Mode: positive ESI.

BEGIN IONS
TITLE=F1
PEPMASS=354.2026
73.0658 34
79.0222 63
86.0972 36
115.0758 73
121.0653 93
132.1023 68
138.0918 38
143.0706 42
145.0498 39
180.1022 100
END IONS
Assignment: Low-mass fragments fit 138.0918 C8H12NO+, 132.1023 C6H14NO2+, 121.0653 C8H9O+, 115.0758 C6H11O2+, 86.0972 C5H12N+. Possible markers: 86.0972 (leucine or isoleucine immonium). Tentative formulas, best first: C17H28N3O5+ (score 0.10, explains 69%). Elutes at 167 s.

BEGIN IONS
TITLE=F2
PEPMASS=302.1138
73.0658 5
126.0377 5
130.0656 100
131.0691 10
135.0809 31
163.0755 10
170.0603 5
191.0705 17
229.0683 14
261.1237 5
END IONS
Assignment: Tentative formulas, best first: C15H16N3O4+ (score 0.81, explains 66%). If right, neutral C15H15N3O4, [M+H]+. Assuming C15H16N3O4+: fragment formulas: 191.0705 C11H11O3+, 170.0603 C11H8NO+, 163.0755 C10H11O2+, 135.0809 C9H11O+, 130.0656 C9H8N+, 73.0658 C4H9O+. Elutes at 168 s.

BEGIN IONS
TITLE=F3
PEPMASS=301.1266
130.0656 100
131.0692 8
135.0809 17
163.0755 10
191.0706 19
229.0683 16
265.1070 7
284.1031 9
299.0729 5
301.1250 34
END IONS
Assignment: Low-mass fragments fit 135.0809 C9H11O+, 130.0656 C9H8N+. Possible markers: 130.0656 (indole methylene). Tentative formulas, best first: C13H18N4NaO3+ (score 0.15, explains 57%). Elutes at 169 s.

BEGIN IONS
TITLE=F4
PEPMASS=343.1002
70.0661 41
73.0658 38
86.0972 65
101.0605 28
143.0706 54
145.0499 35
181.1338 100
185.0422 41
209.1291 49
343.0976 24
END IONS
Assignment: Low-mass fragments fit 101.0605 C5H9O2+, 86.0972 C5H12N+. Possible markers: 86.0972 (leucine or isoleucine immonium). Elutes at 170 s.

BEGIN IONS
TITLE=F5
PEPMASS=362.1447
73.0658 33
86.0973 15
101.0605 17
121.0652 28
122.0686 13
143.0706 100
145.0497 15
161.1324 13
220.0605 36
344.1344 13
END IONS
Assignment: Ion formula probably C15H24NO9+. Another ion of the same compound would help confirm this. Confidence 0.59. Elutes at 171 s.
Annotated peaks: 344.1344 = C15H22NO8+ loss of H2O | 161.1324 = C12H17+ | 145.0497 = C6H9O4+ | 121.0652 = C8H9O+ | 101.0605 = C5H9O2+ | 86.0973 = C5H12N+ | 73.0658 = C4H9O+

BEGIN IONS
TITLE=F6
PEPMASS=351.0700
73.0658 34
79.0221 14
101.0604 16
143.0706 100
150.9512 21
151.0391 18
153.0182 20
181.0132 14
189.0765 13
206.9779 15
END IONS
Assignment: Low-mass fragments fit 101.0604 C5H9O2+. Elutes at 171 s.

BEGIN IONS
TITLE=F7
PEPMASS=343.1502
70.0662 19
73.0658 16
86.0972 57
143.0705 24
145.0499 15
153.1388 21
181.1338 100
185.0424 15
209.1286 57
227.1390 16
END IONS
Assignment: Low-mass fragments fit 153.1388 C9H17N2+, 86.0972 C5H12N+. Possible markers: 86.0972 (leucine or isoleucine immonium). Tentative formulas, best first: C15H23N2O7+ (score 0.14, explains 70%). Elutes at 172 s.

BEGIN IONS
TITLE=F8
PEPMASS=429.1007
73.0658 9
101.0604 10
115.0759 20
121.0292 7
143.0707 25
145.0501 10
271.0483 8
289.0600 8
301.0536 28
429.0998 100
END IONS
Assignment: Low-mass fragments fit 145.0501 C6H9O4+, 115.0759 C6H11O2+, 101.0604 C5H9O2+. Elutes at 173 s.

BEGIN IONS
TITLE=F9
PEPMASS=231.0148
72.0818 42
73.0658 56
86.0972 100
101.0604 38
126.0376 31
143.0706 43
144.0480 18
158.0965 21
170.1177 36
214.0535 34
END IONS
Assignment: Unknown. Elutes at 175 s.

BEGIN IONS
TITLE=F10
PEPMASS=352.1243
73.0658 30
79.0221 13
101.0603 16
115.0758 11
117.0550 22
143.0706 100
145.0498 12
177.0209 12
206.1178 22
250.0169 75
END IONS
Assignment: Low-mass fragments fit 117.0550 C5H9O3+, 115.0758 C6H11O2+, 101.0603 C5H9O2+. Elutes at 175 s.

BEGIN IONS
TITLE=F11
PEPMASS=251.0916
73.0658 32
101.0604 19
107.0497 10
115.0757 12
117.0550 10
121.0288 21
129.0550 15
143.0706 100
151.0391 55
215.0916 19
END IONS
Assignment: Low-mass fragments fit 129.0550 C6H9O3+, 117.0550 C5H9O3+, 115.0757 C6H11O2+, 107.0497 C7H7O+, 101.0604 C5H9O2+. Elutes at 176 s.

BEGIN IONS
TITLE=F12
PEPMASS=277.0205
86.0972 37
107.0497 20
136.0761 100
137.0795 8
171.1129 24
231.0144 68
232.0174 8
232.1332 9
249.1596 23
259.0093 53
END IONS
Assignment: Unassigned. Elutes at 176 s.

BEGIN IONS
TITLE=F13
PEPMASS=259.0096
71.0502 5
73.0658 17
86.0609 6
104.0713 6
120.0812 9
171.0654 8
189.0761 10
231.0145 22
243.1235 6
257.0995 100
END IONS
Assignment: Losses from the precursor: CO to 231.0145. Elutes at 176 s.

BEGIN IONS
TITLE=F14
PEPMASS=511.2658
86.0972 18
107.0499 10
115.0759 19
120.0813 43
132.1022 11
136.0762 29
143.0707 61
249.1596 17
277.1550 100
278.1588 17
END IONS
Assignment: Low-mass fragments fit 136.0762 C8H10NO+, 132.1022 C6H14NO2+, 120.0813 C8H10N+, 115.0759 C6H11O2+, 107.0499 C7H7O+, 86.0972 C5H12N+. Possible markers: 136.0762 (tyrosine immonium), 120.0813 (phenylalanine immonium), 86.0972 (leucine or isoleucine immonium). Tentative formulas, best first: C26H43N2O4S2+ (score 0.12, explains 93%). Elutes at 178 s.

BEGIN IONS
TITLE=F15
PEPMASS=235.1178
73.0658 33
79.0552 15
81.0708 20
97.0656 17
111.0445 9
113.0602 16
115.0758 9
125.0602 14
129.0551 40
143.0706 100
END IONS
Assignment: Ion formula probably C10H19O6+. Confidence 0.67. Elutes at 178 s.
Annotated peaks: 129.0551 = C6H9O3+ | 125.0602 = C7H9O2+ | 115.0758 = C6H11O2+ | 113.0602 = C6H9O2+ | 111.0445 = C6H7O2+ | 97.0656 = C6H9O+ | 81.0708 = C6H9+ | 79.0552 = C6H7+ | 73.0658 = C4H9O+

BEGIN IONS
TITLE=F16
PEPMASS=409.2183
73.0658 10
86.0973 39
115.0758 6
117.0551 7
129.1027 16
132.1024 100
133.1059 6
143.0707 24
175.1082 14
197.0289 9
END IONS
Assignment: Low-mass fragments fit 132.1024 C6H14NO2+, 129.1027 C6H13N2O+, 117.0551 C5H9O3+, 115.0758 C6H11O2+, 86.0973 C5H12N+. Possible markers: 86.0973 (leucine or isoleucine immonium). Tentative formulas, best first: C17H33N2O9+ (score 0.14, explains 72%). Elutes at 179 s.

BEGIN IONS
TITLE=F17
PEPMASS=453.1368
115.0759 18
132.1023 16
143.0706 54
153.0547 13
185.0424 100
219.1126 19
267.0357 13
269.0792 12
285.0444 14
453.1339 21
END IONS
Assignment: Low-mass fragments fit 132.1023 C6H14NO2+, 115.0759 C6H11O2+. Elutes at 180 s.

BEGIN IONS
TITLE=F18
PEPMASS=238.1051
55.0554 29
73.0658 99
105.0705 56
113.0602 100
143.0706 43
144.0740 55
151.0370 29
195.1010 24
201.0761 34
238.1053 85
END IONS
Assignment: Losses from the precursor: HNCO to 195.1010. Low-mass fragments fit 113.0602 C6H9O2+. Elutes at 181 s.

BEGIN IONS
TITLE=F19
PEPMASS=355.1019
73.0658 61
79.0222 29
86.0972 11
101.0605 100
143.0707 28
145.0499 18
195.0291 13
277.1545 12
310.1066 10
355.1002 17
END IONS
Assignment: Low-mass fragments fit 101.0605 C5H9O2+, 86.0972 C5H12N+. Elutes at 182 s.

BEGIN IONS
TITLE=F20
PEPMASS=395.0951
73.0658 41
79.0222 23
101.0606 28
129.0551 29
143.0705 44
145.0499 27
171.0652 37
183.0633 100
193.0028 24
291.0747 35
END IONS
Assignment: Low-mass fragments fit 129.0551 C6H9O3+, 101.0606 C5H9O2+. Elutes at 183 s.

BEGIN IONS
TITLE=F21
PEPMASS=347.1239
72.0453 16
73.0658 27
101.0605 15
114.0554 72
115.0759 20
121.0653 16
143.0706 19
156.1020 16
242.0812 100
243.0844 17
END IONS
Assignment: Tentative formulas, best first: C17H19N2O6+ (score 0.84, explains 73%). If right, neutral C17H18N2O6, [M+H]+. Assuming C17H19N2O6+: main product ions: 242.0812 C14H12NO3+, 156.1020 C8H14NO2+, 121.0653 C8H9O+, 115.0759 C6H11O2+, 114.0554 C5H8NO2+, 101.0605 C5H9O2+, 73.0658 C4H9O+, 72.0453 C3H6NO+. Elutes at 184 s.

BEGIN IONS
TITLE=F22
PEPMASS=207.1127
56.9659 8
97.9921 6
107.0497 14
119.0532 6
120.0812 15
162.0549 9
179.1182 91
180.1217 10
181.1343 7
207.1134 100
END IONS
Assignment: Ion C11H15N2O2+, likely [M+H]+ of C11H14N2O2; structure open. Confidence 0.74. Elutes at 184 s.
Annotated peaks: 207.1134 = C11H15N2O2+ (precursor) | 179.1182 = C10H15N2O+ loss of CO | 162.0549 = C9H8NO2+ loss of C2H7N | 120.0812 = C8H10N+ loss of C3H5NO2 | 107.0497 = C7H7O+

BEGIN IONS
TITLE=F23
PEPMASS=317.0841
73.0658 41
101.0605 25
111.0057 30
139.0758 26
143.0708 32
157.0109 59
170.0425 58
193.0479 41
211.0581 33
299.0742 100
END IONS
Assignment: Losses from the precursor: H2O to 299.0742. Low-mass fragments fit 101.0605 C5H9O2+. Elutes at 185 s.

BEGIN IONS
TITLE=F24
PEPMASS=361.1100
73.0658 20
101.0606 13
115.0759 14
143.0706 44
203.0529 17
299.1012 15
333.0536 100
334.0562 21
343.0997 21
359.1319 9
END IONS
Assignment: Low-mass fragments fit 115.0759 C6H11O2+, 101.0606 C5H9O2+. Elutes at 186 s.

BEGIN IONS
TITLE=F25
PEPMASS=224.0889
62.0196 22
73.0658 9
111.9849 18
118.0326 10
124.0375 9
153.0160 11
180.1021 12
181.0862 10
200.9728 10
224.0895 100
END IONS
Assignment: Not annotated. Elutes at 186 s.

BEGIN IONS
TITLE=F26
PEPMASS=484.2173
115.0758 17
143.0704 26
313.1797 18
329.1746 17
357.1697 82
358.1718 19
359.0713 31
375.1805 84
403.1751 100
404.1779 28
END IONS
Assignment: Low-mass fragments fit 115.0758 C6H11O2+. Elutes at 186 s.

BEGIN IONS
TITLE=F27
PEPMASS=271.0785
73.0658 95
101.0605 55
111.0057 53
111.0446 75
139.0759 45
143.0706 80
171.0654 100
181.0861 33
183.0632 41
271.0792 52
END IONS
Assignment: Low-mass fragments fit 111.0446 C6H7O2+, 101.0605 C5H9O2+. Elutes at 186 s.

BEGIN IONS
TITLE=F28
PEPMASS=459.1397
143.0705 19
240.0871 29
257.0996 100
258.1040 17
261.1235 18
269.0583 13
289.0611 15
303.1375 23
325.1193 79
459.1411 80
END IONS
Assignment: No confident match or formula. Elutes at 186 s.

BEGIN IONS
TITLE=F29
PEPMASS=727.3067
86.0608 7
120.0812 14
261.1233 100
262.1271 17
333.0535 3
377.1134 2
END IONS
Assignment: Low-mass fragments fit 120.0812 C8H10N+, 86.0608 C4H8NO+. Elutes at 186 s.

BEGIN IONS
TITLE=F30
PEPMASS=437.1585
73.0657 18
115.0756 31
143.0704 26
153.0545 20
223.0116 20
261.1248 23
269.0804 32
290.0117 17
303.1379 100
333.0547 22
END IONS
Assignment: Low-mass fragments fit 115.0756 C6H11O2+, 73.0657 C4H9O+. Elutes at 187 s.

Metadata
Organism: Fusarium fujikuroi
MS platform: Q Exactive
Study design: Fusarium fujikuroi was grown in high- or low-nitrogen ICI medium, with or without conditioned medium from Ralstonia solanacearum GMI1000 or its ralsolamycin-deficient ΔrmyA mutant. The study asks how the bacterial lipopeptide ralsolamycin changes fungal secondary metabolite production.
Medium: high-nitrogen ICI medium (60 mM NH4NO3)
Treatment: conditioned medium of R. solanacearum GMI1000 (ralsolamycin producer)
Material: culture extract
Title: Fusarium
